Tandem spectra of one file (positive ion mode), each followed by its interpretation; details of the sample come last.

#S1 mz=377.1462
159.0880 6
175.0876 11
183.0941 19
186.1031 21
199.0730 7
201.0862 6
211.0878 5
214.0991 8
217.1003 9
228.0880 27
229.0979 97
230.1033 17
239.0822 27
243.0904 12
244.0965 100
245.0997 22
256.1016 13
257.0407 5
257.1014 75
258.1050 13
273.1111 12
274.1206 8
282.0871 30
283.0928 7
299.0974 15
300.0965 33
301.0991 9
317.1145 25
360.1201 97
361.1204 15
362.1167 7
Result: Likely Riboflavin, Cc1cc2nc3c(=O)[nH]c(=O)nc-3n(CC(O)C(O)C(O)CO)c2cc1C (C17H20N4O6, [M+H]+). tR 3.8 min.
Chance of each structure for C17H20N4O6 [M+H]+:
  Riboflavin, Cc1cc2nc3c(=O)[nH]c(=O)nc-3n(CC(O)C(O)C(O)CO)c2cc1C, p=80%
  not listed, p=20%
Peak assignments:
  360.1201: C17H18N3O6+ (loss of NH3)
  317.1145: C16H17N2O5+ (loss of CH4N2O)
  282.0871: C15H12N3O3+ (loss of C2H9NO3)
  274.1206: C14H16N3O3+
  273.1111: C14H15N3O3+•
  257.1014: C10H15N3O5+•
  243.0904: C14H13NO3+•
  239.0822: C14H11N2O2+
  229.0979: C13H13N2O2+
  228.0880: C10H14NO5+
  214.0991: C12H12N3O+
  211.0878: C13H11N2O+
  199.0730: C8H11N2O4+
  186.1031: C11H12N3+
  175.0876: C10H11N2O+
  159.0880: C5H11N4O2+

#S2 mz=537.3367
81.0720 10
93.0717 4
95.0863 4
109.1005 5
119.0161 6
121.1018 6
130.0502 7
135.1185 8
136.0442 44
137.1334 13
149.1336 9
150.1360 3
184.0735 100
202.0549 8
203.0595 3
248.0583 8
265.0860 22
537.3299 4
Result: Small ions: 149.1336 C11H17+, 137.1334 C10H17+, 130.0502 C5H8NO3+, 121.1018 C9H13+. No formula scored well. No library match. tR 7.4 min.

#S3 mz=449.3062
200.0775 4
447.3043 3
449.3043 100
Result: Ion formula probably C28H42NaO3+. This ion alone may not settle the call. tR 8.0 min.

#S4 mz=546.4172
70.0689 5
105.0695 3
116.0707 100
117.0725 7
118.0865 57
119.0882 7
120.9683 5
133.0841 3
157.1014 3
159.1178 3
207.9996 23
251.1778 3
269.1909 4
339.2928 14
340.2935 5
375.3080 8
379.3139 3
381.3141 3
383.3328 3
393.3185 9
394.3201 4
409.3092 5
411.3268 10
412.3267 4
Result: Ion formula probably C33H56NO5+. tR 6.9 min.
Peak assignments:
  411.3268: C28H43O2+
  339.2928: C24H37N+•
  269.1909: C19H25O+
  118.0865: C5H12NO2+
  116.0707: C5H10NO2+

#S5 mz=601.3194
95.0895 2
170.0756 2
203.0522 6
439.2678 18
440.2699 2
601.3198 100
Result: Ion formula probably C28H50NaO12+. tR 6.7 min.
Chance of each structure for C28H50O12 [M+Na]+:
  CCCCCCCC=CCCCCCCC(=O)OCC1OC(OC2OC(CO)C(O)C(O)C2O)C(O)C(O)C1O, p=35%
  CCCCCCC=CCCCCCCCC(=O)OCC1OC(OC2(CO)OC(CO)C(O)C2O)C(O)C(O)C1O, p=8%
  not listed, p=57%
Peak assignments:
  601.3198: C28H50NaO12+ (precursor)
  439.2678: C22H40NaO7+
  203.0522: C6H12NaO6+

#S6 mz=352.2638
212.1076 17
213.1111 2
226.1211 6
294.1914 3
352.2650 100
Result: Ion formula probably C24H34NO+. tR 6.2 min.
Chance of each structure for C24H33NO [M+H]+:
  1-(4-decoxyphenyl)-N-(4-methylphenyl)methanimine, CCCCCCCCCCOc1ccc(C=Nc2ccc(C)cc2)cc1, p=21%
  not listed, p=79%
Peak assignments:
  352.2650: C24H34NO+ (precursor)
  212.1076: C14H14NO+

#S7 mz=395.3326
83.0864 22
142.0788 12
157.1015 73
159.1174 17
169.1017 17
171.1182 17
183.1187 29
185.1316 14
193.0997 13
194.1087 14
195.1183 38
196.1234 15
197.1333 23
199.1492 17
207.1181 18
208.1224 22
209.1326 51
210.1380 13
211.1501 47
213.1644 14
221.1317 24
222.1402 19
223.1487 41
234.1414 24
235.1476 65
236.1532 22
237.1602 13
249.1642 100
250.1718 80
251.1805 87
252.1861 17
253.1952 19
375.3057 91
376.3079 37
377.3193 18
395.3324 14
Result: Ranked ion formulas (unconfirmed): C28H43O+, score 0.87. Under C28H43O+: main product ions: 253.1952 C19H25+, 251.1805 C19H23+, 223.1487 C17H19+, 213.1644 C16H21+, 209.1326 C16H17+, 207.1181 C16H15+, 199.1492 C15H19+, 197.1333 C15H17+, 195.1183 C15H15+, 171.1182 C13H15+, 169.1017 C13H13+, 159.1174 C12H15+, 157.1015 C12H13+, 83.0864 C6H11+. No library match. tR 7.6 min.

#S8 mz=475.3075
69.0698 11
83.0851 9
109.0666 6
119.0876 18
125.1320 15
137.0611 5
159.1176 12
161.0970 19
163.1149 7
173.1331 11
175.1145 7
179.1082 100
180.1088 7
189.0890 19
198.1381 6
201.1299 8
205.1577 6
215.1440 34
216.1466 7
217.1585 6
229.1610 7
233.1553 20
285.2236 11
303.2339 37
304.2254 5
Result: Ion formula probably C28H43O6+. tR 7.4 min.
Peak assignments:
  303.2339: C20H31O2+
  285.2236: C20H29O+
  233.1553: C15H21O2+
  217.1585: C15H21O+
  215.1440: C15H19O+
  179.1082: C11H15O2+
  173.1331: C13H17+
  161.0970: C11H13O+
  159.1176: C12H15+
  137.0611: C8H9O2+
  125.1320: C9H17+
  83.0851: C6H11+
  69.0698: C5H9+

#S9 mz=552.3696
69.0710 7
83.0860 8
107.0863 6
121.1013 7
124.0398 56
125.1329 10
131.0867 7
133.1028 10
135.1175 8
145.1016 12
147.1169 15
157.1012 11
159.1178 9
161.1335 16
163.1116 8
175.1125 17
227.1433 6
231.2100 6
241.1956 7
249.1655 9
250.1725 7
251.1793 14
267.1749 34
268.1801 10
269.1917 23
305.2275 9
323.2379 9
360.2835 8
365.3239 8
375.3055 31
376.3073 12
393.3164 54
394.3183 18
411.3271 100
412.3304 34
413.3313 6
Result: Small ions: 161.1335 C12H17+, 159.1178 C12H15+, 157.1012 C12H13+, 147.1169 C11H15+, 145.1016 C11H13+, 135.1175 C10H15+, 131.0867 C10H11+, 125.1329 C9H17+, 124.0398 C6H6NO2+, 121.1013 C9H13+, 107.0863 C8H11+, 83.0860 C6H11+, 69.0710 C5H9+. No formula scored well. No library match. tR 6.6 min.

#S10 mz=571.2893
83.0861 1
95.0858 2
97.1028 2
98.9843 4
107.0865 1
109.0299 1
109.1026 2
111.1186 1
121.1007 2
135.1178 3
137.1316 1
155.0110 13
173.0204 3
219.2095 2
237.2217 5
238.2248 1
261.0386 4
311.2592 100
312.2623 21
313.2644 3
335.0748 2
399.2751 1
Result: Tentatively the lipid LPI 16:1 (C25H47O12P, [M+H]+). tR 6.4 min.
Peak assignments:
  311.2592: C19H35O3+
  261.0386: C6H14O9P+
  237.2217: C16H29O+
  155.0110: C3H8O5P+
  98.9843: H4O4P+

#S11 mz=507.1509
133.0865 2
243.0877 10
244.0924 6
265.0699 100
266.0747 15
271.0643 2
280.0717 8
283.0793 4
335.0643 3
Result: Ion formula probably C24H20N8NaO4+. tR 4.0 min.
Peak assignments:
  244.0924: C8H11N7NaO+
  243.0877: C12H11N4O2+

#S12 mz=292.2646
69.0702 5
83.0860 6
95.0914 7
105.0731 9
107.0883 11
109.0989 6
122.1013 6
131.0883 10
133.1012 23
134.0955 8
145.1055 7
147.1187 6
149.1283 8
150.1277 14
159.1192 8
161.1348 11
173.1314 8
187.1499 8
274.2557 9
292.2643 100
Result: Small ions: 150.1277 C10H16N+, 133.1012 C10H13+, 83.0860 C6H11+, 69.0702 C5H9+. No formula scored well. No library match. tR 6.2 min.

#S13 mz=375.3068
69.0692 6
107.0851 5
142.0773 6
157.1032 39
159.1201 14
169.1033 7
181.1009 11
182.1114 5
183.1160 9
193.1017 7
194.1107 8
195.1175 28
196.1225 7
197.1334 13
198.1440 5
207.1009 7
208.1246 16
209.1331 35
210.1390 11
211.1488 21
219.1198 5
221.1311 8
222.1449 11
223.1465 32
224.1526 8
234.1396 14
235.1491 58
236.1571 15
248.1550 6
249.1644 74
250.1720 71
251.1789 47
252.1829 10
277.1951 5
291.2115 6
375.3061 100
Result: Small ions: 107.0851 C8H11+. Ranked ion formulas (unconfirmed): C28H39+, score 0.26. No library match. tR 7.6 min.

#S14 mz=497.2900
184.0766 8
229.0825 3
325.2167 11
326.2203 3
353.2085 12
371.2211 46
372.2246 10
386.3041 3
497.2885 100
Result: C28H42NaO6+; most likely C28H42O6 as [M+Na]+. No structure assigned. Likely class: Prenol lipids. tR 7.4 min.
Peak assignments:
  497.2885: C28H42NaO6+ (precursor)
  353.2085: C21H30NaO3+

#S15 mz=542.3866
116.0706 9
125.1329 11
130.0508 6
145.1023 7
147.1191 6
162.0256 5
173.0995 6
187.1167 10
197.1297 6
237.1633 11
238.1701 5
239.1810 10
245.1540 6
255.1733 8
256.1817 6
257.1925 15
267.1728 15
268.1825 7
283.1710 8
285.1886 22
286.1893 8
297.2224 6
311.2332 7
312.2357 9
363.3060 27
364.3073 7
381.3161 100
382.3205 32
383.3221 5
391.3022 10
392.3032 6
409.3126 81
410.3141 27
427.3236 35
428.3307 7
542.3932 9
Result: Ion formula probably C33H52NO5+. tR 6.7 min.
Peak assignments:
  427.3236: C28H43O3+
  409.3126: C28H41O2+
  391.3022: C28H39O+
  381.3161: C27H41O+
  363.3060: C27H39+
  297.2224: C21H29O+
  283.1710: C19H23O2+
  245.1540: C16H21O2+
  239.1810: C18H23+
  237.1633: C18H21+
  145.1023: C11H13+
  130.0508: C5H8NO3+
  125.1329: C9H17+
  116.0706: C5H10NO2+

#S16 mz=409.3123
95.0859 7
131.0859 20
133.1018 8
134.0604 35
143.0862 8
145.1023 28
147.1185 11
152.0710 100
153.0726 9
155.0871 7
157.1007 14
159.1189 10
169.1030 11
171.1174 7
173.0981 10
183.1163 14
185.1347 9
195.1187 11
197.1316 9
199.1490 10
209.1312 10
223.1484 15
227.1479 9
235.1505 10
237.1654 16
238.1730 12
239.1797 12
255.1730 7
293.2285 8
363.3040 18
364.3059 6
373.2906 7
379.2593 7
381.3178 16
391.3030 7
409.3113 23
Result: Neutral losses: CO to 381.3178. Small ions: 171.1174 C13H15+, 145.1023 C11H13+, 143.0862 C11H11+, 133.1018 C10H13+, 131.0859 C10H11+, 95.0859 C7H11+. No formula scored well. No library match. tR 7.7 min.

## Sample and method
Source given for the study: food metagenome
Mass spectrometer: maXis
Material: food and beverage
Extract: ethanol
Method: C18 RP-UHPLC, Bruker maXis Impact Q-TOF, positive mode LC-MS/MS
Study: Global Foodomics dataset 3500
